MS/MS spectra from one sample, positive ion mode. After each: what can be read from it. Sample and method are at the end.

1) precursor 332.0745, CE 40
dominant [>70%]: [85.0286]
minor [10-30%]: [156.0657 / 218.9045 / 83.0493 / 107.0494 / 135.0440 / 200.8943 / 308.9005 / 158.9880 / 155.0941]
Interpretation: Ion C14H15NNaO7+, likely [M+Na]+ of C14H15NO7; structure open. Likely class: Organooxygen compounds. This scan alone may not settle the call. Confidence 0.93.
Annotated peaks: 156.0657 C7H10NO3+ (loss of C7H5NaO4); 135.0440 C8H7O2+ (loss of C6H8NNaO5); 107.0494 C7H7O+; 85.0286 C4H5O2+; 83.0493 C5H7O+

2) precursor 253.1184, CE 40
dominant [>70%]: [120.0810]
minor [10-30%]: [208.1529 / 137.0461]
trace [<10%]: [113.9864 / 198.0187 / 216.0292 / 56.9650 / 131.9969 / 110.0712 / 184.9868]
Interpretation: Ion C12H17N2O4+, likely [M+H]+ of C12H16N2O4; structure open. Likely class: Carboxylic acids and derivatives. Confidence 0.81.
Annotated peaks: 120.0810 C8H10N+ (loss of C4H7NO4)
Candidates for C12H16N2O4 [M+H]+, with the chance of each: 20% H-Phe-Ser-OH, NC(Cc1ccccc1)C(=O)NC(CO)C(=O)O; 80% not listed

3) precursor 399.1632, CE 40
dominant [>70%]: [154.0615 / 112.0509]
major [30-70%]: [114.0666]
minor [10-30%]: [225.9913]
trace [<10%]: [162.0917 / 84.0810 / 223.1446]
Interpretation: Small ions: 154.0615 C6H8N3O2+, 114.0666 C4H8N3O+, 112.0509 C4H6N3O+, 84.0810 C5H10N+. Formula candidates: C15H23N6O7+ 0.15. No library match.

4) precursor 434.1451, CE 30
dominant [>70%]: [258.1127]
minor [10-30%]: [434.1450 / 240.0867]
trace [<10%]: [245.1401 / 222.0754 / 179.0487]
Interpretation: Best ion formula, uncertain: C21H24NO9+. Confidence 0.59.
Annotated peaks: 434.1450 C21H24NO9+ precursor; 258.1127 C15H16NO3+ (loss of C6H8O6); 240.0867 C11H14NO5+ (loss of C10H10O4); 179.0487 C13H7O+

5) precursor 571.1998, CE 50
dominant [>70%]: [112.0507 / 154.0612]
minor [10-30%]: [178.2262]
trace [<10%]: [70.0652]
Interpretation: Small ions: 154.0612 C6H8N3O2+, 112.0507 C4H6N3O+, 70.0652 C4H8N+. No formula scored well. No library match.

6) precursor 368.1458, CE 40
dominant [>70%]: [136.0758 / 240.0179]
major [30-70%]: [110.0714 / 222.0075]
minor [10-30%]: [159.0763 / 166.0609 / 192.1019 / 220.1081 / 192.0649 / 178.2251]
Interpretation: Best ion formula, uncertain: C16H22N3O7+. Confidence 0.57.
Annotated peaks: 220.1081 C11H14N3O2+ (loss of C5H8O5); 192.1019 C11H14NO2+ (loss of C5H8N2O5); 192.0649 C10H10NO3+ (loss of C6H12N2O4); 166.0609 C7H8N3O2+; 159.0763 C6H11N2O3+; 136.0758 C8H10NO+; 110.0714 C5H8N3+
Candidates for C16H21N3O7 [M+H]+, with the chance of each: 6% Asp-Tyr-Ala, CC(NC(=O)C(Cc1ccc(O)cc1)NC(=O)C(N)CC(=O)O)C(=O)O; 4% Tyr-Ala-Asp, CC(NC(=O)C(N)Cc1ccc(O)cc1)C(=O)NC(CC(=O)O)C(=O)O; 3% Tyr-Asp-Ala, CC(NC(=O)C(CC(=O)O)NC(=O)C(N)Cc1ccc(O)cc1)C(=O)O; 87% not listed

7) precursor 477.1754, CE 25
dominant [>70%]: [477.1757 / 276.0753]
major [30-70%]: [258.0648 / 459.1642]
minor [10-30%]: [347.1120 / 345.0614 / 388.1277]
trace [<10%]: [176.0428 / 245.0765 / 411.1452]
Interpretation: Mass differences fit H2O to 459.1642. Formula candidates: C23H26N4NaO6+ 0.08. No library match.

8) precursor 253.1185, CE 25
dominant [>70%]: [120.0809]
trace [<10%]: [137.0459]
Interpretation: Best ion formula, uncertain: C12H17N2O4+. Confidence 0.65.
Annotated peaks: 120.0809 C8H10N+ (loss of C4H7NO4)
Candidates for C12H16N2O4 [M+H]+, with the chance of each: 43% H-Phe-Ser-OH, NC(Cc1ccccc1)C(=O)NC(CO)C(=O)O; 57% not listed

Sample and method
Species named by the depositors: Homo sapiens
Title: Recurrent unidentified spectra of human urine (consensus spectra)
